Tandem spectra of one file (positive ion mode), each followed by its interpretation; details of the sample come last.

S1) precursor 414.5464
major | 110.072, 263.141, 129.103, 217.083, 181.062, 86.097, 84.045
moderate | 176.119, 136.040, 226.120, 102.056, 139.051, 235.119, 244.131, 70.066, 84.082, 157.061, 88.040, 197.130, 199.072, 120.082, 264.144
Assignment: Low-mass fragments fit 102.056 C4H8NO2+, 88.040 C3H6NO2+, 86.097 C5H12N+, 84.082 C5H10N+, 84.045 C4H6NO+, 70.066 C4H8N+. Commonly read as 86.097 (leucine or isoleucine immonium), 84.082 (lysine or pipecolate immonium), 84.045 (glutamate or glutamine fragment), though other structures fit. Retention time: 3.3 min.

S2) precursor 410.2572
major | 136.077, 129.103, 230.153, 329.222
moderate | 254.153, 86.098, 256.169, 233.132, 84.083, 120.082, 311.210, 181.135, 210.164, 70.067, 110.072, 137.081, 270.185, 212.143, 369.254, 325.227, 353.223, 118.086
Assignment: Low-mass fragments fit 118.086 C5H12NO2+, 86.098 C5H12N+. Commonly read as 86.098 (leucine or isoleucine immonium), though other structures fit. Retention time: 3.3 min.

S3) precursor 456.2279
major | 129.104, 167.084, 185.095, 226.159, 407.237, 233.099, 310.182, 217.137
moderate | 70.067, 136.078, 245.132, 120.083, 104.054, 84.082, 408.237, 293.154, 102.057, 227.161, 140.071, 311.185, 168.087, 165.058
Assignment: Low-mass fragments fit 84.082 C5H10N+. Retention time: 3.4 min.

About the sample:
Source: Mus musculus
Mass spectrometer: impact
Study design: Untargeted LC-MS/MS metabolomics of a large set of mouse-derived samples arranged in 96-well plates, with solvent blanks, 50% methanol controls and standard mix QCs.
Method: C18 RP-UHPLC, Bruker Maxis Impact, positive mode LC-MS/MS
